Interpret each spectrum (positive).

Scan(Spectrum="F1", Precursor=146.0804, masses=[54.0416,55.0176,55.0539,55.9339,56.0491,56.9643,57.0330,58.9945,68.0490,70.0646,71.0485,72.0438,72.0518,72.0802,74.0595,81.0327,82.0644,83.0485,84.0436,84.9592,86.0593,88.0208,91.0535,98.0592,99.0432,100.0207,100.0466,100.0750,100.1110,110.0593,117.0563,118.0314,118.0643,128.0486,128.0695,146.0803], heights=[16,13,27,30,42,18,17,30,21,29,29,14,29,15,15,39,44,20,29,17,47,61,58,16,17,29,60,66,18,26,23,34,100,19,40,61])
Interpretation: Ion formula probably C6H12NO3+. (p = 0.51). RT 8.9 min.
Assigned peaks: 146.0803 = precursor | 128.0695 = C6H10NO2+ (H2O lost) | 110.0593 = C6H8NO+ (2 H2O lost) | 100.0750 = C5H10NO+ (CH2O2 lost) | 99.0432 = C5H7O2+ (CH5NO lost) | 98.0592 = C5H8NO+ (CH4O2 lost) | 86.0593 = C4H8NO+ (C2H4O2 lost) | 84.0436 = C4H6NO+ (C2H6O2 lost) | 83.0485 = C5H7O+ (CH5NO2 lost) | 82.0644 = C5H8N+ (CH2O2 + H2O lost) | 81.0327 = C5H5O+ (CH7NO2 lost) | 74.0595 = C3H8NO+ (C3H4O2 lost) | 72.0802 = C4H10N+ (C2H2O3 lost) | 72.0438 = C3H6NO+ (C3H6O2 lost) | 71.0485 = C4H7O+ (C2H5NO2 lost) | 70.0646 = C4H8N+ (C2H4O3 lost) | 68.0490 = C4H6N+ (C2H6O3 lost) | 57.0330 = C3H5O+ (C3H7NO2 lost) | 56.0491 = C3H6N+ (C3H6O3 lost) | 55.0539 = C4H7+ (C2H5NO3 lost) | 55.0176 = C3H3O+ (C3H9NO2 lost)

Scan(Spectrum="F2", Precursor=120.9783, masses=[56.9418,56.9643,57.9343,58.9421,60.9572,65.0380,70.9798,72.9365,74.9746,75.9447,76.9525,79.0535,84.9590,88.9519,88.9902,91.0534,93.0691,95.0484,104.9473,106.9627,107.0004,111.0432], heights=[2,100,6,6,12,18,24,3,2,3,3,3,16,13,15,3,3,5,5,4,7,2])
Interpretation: Neutral losses: CH4O to 88.9519, C2H4O2 to 60.9572. No formula scored well. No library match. RT 8.9 min.

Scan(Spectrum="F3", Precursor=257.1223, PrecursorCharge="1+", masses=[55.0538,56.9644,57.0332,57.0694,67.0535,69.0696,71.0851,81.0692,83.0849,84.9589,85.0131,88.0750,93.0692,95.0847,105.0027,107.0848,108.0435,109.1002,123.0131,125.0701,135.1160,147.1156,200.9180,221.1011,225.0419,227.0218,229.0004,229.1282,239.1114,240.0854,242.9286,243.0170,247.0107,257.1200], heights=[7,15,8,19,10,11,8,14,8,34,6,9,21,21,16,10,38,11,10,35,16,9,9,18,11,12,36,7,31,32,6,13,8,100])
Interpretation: Neutral losses: H2O to 239.1114, 2 H2O to 221.1011. By mass alone: 125.0701 C6H9N2O+, 108.0435 C6H6NO+, 88.0750 C4H10NO+, 57.0694 C4H9+, 57.0332 C3H5O+, 55.0538 C4H7+. No formula scored well. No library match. RT 9.0 min.

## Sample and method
Source: Homo sapiens
Mass spectrometer: Orbitrap Fusion Lumos
Material: plasma (NIST RM 8231 suite)
Extract: cold ethanol protein precipitation
Method: C18 HSS T3, positive mode
Group: suite 1 material A
Dataset: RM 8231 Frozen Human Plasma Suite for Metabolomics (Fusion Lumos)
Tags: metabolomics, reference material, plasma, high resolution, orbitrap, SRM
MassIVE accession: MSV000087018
